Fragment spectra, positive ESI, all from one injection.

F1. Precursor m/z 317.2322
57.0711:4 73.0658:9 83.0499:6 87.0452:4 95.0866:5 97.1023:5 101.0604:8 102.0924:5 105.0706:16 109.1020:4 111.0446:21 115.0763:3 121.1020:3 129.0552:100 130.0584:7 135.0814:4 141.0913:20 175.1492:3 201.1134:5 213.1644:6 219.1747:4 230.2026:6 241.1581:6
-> C17H33O5+; most likely C17H32O5 as [M+H]+. No structure assigned. Likely class: Fatty Acyls. Confidence 0.78. Eluted at 14.0 min.
Peaks:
m/z 213.1644 C16H21+
m/z 201.1134 C10H17O4+
m/z 141.0913 C8H13O2+
m/z 129.0552 C6H9O3+
m/z 111.0446 C6H7O2+
m/z 109.1020 C8H13+
m/z 105.0706 C8H9+
m/z 101.0604 C5H9O2+
m/z 97.1023 C7H13+
m/z 95.0866 C7H11+
m/z 87.0452 C4H7O2+
m/z 83.0499 C5H7O+
m/z 73.0658 C4H9O+
Structure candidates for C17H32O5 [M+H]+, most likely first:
1-O-butyl 6-O-(5-methoxy-3-methylpentyl) hexanedioate, CCCCOC(=O)CCCCC(=O)OCCC(C)CCOC, p=0.14
6-O-(4-methoxy-2-methylbutyl) 1-O-pentyl hexanedioate, CCCCCOC(=O)CCCCC(=O)OCC(C)CCOC, p=0.05
6-O-(2-hydroxyethyl) 1-O-nonyl hexanedioate, CCCCCCCCCOC(=O)CCCCC(=O)OCCO, p=0.04
1-O-(2-hydroxyethyl) 6-O-(2-methyloctyl) hexanedioate, CCCCCCC(C)COC(=O)CCCCC(=O)OCCO, p=0.04
something else, p=0.73

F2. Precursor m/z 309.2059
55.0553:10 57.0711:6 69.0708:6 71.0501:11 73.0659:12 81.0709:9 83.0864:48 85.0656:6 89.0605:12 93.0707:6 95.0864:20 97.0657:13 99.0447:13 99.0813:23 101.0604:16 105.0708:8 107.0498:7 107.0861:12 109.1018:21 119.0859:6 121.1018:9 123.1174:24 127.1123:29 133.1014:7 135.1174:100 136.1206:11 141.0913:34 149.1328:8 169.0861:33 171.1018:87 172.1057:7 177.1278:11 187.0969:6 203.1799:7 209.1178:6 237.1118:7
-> C18H29O4+; most likely C18H28O4 as [M+H]+. No structure assigned. Confidence 0.83. Eluted at 14.0 min.
Peaks:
m/z 237.1118 C13H17O4+ loss of C5H12
m/z 209.1178 C12H17O3+
m/z 203.1799 C15H23+
m/z 187.0969 C9H15O4+
m/z 177.1278 C12H17O+
m/z 171.1018 C9H15O3+
m/z 169.0861 C9H13O3+
m/z 149.1328 C11H17+
m/z 141.0913 C8H13O2+
m/z 135.1174 C10H15+
m/z 133.1014 C10H13+
m/z 127.1123 C8H15O+
m/z 123.1174 C9H15+
m/z 121.1018 C9H13+
m/z 119.0859 C9H11+
m/z 109.1018 C8H13+
m/z 107.0861 C8H11+
m/z 107.0498 C7H7O+
m/z 105.0708 C8H9+
m/z 101.0604 C5H9O2+
m/z 99.0813 C6H11O+
m/z 99.0447 C5H7O2+
m/z 97.0657 C6H9O+
m/z 95.0864 C7H11+
m/z 93.0707 C7H9+
m/z 85.0656 C5H9O+
m/z 83.0864 C6H11+
m/z 81.0709 C6H9+
m/z 73.0659 C4H9O+
m/z 71.0501 C4H7O+
m/z 69.0708 C5H9+
m/z 57.0711 C4H9+
m/z 55.0553 C4H7+

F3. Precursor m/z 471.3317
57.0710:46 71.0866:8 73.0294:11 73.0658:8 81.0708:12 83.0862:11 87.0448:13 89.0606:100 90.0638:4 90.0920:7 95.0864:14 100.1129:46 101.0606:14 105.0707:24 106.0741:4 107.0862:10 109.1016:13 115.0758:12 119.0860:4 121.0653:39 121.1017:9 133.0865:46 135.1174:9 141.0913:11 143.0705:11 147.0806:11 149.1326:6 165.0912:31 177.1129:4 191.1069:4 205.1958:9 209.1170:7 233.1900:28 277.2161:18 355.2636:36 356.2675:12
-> C26H47O7+; most likely C26H46O7 as [M+H]+. No structure assigned. Confidence 0.86. Eluted at 14.0 min.
Peaks:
m/z 355.2636 C24H35O2+
m/z 277.2161 C18H29O2+
m/z 233.1900 C16H25O+
m/z 209.1170 C12H17O3+
m/z 205.1958 C15H25+
m/z 191.1069 C12H15O2+
m/z 165.0912 C10H13O2+
m/z 149.1326 C11H17+
m/z 147.0806 C10H11O+
m/z 141.0913 C8H13O2+
m/z 135.1174 C10H15+
m/z 121.1017 C9H13+
m/z 121.0653 C8H9O+
m/z 119.0860 C9H11+
m/z 115.0758 C6H11O2+
m/z 109.1016 C8H13+
m/z 107.0862 C8H11+
m/z 105.0707 C8H9+
m/z 101.0606 C5H9O2+
m/z 95.0864 C7H11+
m/z 87.0448 C4H7O2+
m/z 83.0862 C6H11+
m/z 81.0708 C6H9+
m/z 73.0658 C4H9O+
m/z 73.0294 C3H5O2+
m/z 71.0866 C5H11+
m/z 57.0710 C4H9+
Structure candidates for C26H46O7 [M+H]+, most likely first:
CCCCCCCCc1ccc(OCCOCCOCCOCCOCCOCCO)cc1, p=0.12
CC(C)(C)CC(C)(C)c1ccc(OCCOCCOCCOCCOCCOCCO)cc1, p=0.09
something else, p=0.79

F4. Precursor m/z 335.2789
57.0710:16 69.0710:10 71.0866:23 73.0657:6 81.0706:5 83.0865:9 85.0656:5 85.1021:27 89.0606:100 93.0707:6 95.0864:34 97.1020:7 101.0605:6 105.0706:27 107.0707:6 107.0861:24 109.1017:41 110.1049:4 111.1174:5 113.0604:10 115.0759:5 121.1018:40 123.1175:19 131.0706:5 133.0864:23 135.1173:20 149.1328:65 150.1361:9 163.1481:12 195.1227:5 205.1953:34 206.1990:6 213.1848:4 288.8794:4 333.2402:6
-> [M+H]+ of C18H38O5; a weak lead is 2-[2-[2-(2-decoxyethoxy)ethoxy]ethoxy]ethanol, CCCCCCCCCCOCCOCCOCCOCCO or something close to it. Likely class: Organooxygen compounds. This scan alone may not settle the call. Confidence 0.63. Eluted at 14.0 min.
Peaks:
m/z 205.1953 C15H25+
m/z 195.1227 C8H19O5+
m/z 163.1481 C12H19+
m/z 149.1328 C11H17+
m/z 135.1173 C10H15+
m/z 131.0706 C6H11O3+
m/z 123.1175 C9H15+
m/z 121.1018 C9H13+
m/z 115.0759 C6H11O2+
m/z 113.0604 C6H9O2+
m/z 111.1174 C8H15+
m/z 109.1017 C8H13+
m/z 107.0861 C8H11+
m/z 107.0707 C4H11O3+
m/z 105.0706 C8H9+
m/z 101.0605 C5H9O2+
m/z 97.1020 C7H13+
m/z 95.0864 C7H11+
m/z 93.0707 C7H9+
m/z 85.1021 C6H13+
m/z 85.0656 C5H9O+
m/z 83.0865 C6H11+
m/z 81.0706 C6H9+
m/z 73.0657 C4H9O+
m/z 71.0866 C5H11+
m/z 69.0710 C5H9+
m/z 57.0710 C4H9+
Structure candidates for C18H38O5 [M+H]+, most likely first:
2-[2-[2-(2-decoxyethoxy)ethoxy]ethoxy]ethanol, CCCCCCCCCCOCCOCCOCCOCCO, p=0.63
something else, p=0.37

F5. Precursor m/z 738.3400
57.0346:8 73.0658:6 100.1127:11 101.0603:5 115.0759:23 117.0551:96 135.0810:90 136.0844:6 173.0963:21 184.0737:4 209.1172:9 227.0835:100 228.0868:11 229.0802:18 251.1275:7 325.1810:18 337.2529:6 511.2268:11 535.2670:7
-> Fragments with one fitting formula: 117.0551 C5H9O3+, 100.1127 C6H14N+, 73.0658 C4H9O+, 57.0346 C3H5O+. Eluted at 14.0 min.

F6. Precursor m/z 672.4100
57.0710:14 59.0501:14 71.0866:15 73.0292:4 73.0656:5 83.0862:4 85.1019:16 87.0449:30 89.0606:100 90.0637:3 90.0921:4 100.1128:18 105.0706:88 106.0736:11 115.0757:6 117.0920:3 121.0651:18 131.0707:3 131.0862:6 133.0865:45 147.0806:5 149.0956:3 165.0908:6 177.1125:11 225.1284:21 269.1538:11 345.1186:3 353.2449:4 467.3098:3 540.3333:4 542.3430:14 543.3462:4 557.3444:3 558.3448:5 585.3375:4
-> Fragments with one fitting formula: 131.0862 C10H11+, 105.0706 C8H9+, 100.1128 C6H14N+, 89.0606 C4H9O2+, 87.0449 C4H7O2+, 85.1019 C6H13+, 73.0656 C4H9O+, 71.0866 C5H11+, 59.0501 C3H7O+, 57.0710 C4H9+. Candidate ion formulas, none certain: C38H58NO9+ 0.21. Eluted at 14.1 min.

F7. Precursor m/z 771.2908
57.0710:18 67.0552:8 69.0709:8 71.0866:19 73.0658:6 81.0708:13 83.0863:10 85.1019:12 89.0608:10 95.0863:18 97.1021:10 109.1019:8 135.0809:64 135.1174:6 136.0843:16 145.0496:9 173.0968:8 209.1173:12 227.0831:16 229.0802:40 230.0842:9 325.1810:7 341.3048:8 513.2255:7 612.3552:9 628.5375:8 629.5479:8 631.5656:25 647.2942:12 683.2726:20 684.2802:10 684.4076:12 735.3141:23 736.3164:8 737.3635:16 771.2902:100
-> Neutral losses: HCl to 735.3141. Fragments with one fitting formula: 135.1174 C10H15+, 109.1019 C8H13+, 97.1021 C7H13+, 95.0863 C7H11+, 89.0608 C4H9O2+, 85.1019 C6H13+, 83.0863 C6H11+, 81.0708 C6H9+, 73.0658 C4H9O+, 71.0866 C5H11+, 69.0709 C5H9+, 67.0552 C5H7+, 57.0710 C4H9+. Eluted at 14.1 min.

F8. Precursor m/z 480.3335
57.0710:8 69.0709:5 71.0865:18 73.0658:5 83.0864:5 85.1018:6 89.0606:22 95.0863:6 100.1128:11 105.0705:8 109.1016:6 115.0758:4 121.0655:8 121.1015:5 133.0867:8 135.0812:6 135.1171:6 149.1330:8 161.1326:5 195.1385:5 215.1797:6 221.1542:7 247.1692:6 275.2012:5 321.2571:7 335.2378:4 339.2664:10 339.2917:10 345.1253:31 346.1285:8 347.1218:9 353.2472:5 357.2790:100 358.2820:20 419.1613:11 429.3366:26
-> Best ion formula, uncertain: C27H46NO6+. This scan alone may not settle the call. Confidence 0.71. Eluted at 14.1 min.
Peaks:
m/z 357.2790 C24H37O2+
m/z 353.2472 C24H33O2+
m/z 339.2917 C21H39O3+
m/z 335.2378 C24H31O+
m/z 321.2571 C24H33+
m/z 275.2012 C18H27O2+
m/z 247.1692 C16H23O2+
m/z 221.1542 C14H21O2+
m/z 215.1797 C16H23+
m/z 195.1385 C12H19O2+
m/z 161.1326 C12H17+
m/z 149.1330 C11H17+
m/z 135.1171 C10H15+
m/z 135.0812 C9H11O+
m/z 121.1015 C9H13+
m/z 121.0655 C8H9O+
m/z 115.0758 C6H11O2+
m/z 109.1016 C8H13+
m/z 105.0705 C8H9+
m/z 95.0863 C7H11+
m/z 85.1018 C6H13+
m/z 83.0864 C6H11+
m/z 73.0658 C4H9O+
m/z 71.0865 C5H11+
m/z 69.0709 C5H9+
m/z 57.0710 C4H9+

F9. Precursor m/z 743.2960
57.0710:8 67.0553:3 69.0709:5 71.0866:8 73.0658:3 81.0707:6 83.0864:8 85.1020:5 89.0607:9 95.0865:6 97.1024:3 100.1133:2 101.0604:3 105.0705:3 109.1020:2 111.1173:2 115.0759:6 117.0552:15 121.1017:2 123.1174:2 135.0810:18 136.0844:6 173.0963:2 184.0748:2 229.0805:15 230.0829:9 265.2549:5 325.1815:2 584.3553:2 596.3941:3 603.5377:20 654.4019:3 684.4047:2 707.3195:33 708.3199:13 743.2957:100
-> Neutral losses: HCl to 707.3195. Fragments with one fitting formula: 123.1174 C9H15+, 121.1017 C9H13+, 117.0552 C5H9O3+, 111.1173 C8H15+, 109.1020 C8H13+, 105.0705 C8H9+, 101.0604 C5H9O2+, 100.1133 C6H14N+, 97.1024 C7H13+, 95.0865 C7H11+, 89.0607 C4H9O2+, 85.1020 C6H13+, 83.0864 C6H11+, 81.0707 C6H9+, 73.0658 C4H9O+, 71.0866 C5H11+, 69.0709 C5H9+, 67.0553 C5H7+, 57.0710 C4H9+. Eluted at 14.1 min.

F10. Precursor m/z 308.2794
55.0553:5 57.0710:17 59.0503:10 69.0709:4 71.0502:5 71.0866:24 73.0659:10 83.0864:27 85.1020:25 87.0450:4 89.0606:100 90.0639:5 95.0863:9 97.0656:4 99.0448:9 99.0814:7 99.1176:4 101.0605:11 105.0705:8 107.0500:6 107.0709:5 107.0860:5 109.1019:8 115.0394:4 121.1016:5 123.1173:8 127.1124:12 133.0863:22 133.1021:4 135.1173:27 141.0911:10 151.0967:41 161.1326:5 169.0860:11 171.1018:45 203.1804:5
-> Best ion formula, uncertain: C16H38NO4+. Confidence 0.57. Eluted at 14.1 min.
Peaks:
m/z 161.1326 C12H17+
m/z 151.0967 C6H15O4+
m/z 141.0911 C8H13O2+
m/z 135.1173 C10H15+
m/z 133.1021 C10H13+
m/z 127.1124 C8H15O+
m/z 123.1173 C9H15+
m/z 121.1016 C9H13+
m/z 109.1019 C8H13+
m/z 107.0860 C8H11+
m/z 107.0709 C4H11O3+
m/z 105.0705 C8H9+
m/z 101.0605 C5H9O2+
m/z 99.0814 C6H11O+
m/z 99.0448 C5H7O2+
m/z 95.0863 C7H11+
m/z 85.1020 C6H13+
m/z 83.0864 C6H11+
m/z 73.0659 C4H9O+
m/z 71.0866 C5H11+
m/z 71.0502 C4H7O+
m/z 59.0503 C3H7O+
m/z 57.0710 C4H9+
m/z 55.0553 C4H7+
Structure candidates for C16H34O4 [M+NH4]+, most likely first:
2-[2-(2-decoxyethoxy)ethoxy]ethanol, CCCCCCCCCCOCCOCCOCCO, p=0.38
something else, p=0.62

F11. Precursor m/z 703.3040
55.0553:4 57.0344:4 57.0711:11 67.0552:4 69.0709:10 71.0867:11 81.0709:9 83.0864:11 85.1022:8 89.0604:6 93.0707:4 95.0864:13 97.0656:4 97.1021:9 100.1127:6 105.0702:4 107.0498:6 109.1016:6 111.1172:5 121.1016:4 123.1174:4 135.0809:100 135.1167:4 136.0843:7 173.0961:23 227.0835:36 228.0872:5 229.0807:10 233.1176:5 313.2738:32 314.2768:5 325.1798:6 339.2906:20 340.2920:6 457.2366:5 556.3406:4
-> Fragments with one fitting formula: 111.1172 C8H15+, 109.1016 C8H13+, 100.1127 C6H14N+, 97.1021 C7H13+, 95.0864 C7H11+, 89.0604 C4H9O2+, 85.1022 C6H13+, 83.0864 C6H11+, 81.0709 C6H9+, 71.0867 C5H11+, 69.0709 C5H9+, 57.0711 C4H9+. Eluted at 14.1 min.

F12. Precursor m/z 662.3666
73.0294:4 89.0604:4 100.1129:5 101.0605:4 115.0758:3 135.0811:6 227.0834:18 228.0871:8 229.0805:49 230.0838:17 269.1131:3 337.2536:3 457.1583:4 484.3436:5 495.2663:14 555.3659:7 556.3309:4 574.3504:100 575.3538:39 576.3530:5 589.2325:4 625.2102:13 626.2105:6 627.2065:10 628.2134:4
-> Best ion formula, uncertain: C37H53NNaO8+. This ion alone may not settle the call. Confidence 0.67. Eluted at 14.1 min.
Peaks:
m/z 574.3504 C34H49NNaO5+ loss of C3H4O3
m/z 556.3309 C32H46NO7+
m/z 495.2663 C29H37NO6+•
m/z 135.0811 C9H11O+
m/z 100.1129 C6H14N+

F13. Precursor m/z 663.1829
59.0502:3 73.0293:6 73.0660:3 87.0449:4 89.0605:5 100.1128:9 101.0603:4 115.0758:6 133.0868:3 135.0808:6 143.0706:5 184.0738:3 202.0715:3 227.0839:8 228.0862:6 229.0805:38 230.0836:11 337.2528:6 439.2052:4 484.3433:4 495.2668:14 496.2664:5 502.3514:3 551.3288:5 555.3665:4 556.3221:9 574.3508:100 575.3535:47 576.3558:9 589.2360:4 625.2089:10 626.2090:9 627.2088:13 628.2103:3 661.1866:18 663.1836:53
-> Neutral losses: HCl to 627.2088. Fragments with one fitting formula: 100.1128 C6H14N+, 89.0605 C4H9O2+, 73.0293 C3H5O2+. Eluted at 14.1 min.

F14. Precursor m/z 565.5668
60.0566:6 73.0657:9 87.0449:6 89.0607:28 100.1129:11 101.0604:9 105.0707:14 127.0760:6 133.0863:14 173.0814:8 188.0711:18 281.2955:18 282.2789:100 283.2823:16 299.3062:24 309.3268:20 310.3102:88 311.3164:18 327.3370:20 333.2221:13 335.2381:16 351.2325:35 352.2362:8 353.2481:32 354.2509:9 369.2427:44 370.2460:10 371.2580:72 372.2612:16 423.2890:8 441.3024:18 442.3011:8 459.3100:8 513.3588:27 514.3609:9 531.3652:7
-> Best ion formula, uncertain: C36H73N2O2+. Eluted at 14.1 min.

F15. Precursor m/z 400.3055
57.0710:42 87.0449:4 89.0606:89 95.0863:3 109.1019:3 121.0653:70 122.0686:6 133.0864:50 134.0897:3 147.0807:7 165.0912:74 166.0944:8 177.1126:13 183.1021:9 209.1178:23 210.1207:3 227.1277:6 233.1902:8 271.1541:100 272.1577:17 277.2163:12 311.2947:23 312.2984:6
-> Likely Triton X-45(n=4), CC(C)(C)CC(C)(C)c1ccc(OCCOCCOCCOCCO)cc1 (C22H38O5, [M+NH4]+). Likely class: Benzene and substituted derivatives. Confidence 0.78. Eluted at 14.1 min.
Peaks:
m/z 311.2947 C20H39O2+ loss of C2H3NO3
m/z 271.1541 C14H23O5+ (*c1ccc(OCCOCCOCCOCCO)cc1)
m/z 227.1277 C12H19O4+
m/z 209.1178 C12H17O3+
m/z 183.1021 C10H15O3+
m/z 165.0912 C10H13O2+
m/z 147.0807 C10H11O+
m/z 121.0653 C8H9O+
m/z 87.0449 C4H7O2+
m/z 57.0710 C4H9+ (*C(C)(C)C)
Structure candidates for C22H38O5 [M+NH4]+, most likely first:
Triton X-45(n=4), CC(C)(C)CC(C)(C)c1ccc(OCCOCCOCCOCCO)cc1, p=0.78
something else, p=0.22

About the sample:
Sample origin: Fusarium fujikuroi
Mass spectrometer: Q Exactive
Material: culture extract
Treatment: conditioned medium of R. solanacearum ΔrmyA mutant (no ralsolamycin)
Medium: high-nitrogen ICI medium (60 mM NH4NO3)
Data set: Fusarium
Tags: Co-Culture 10% ICI 100% ICI
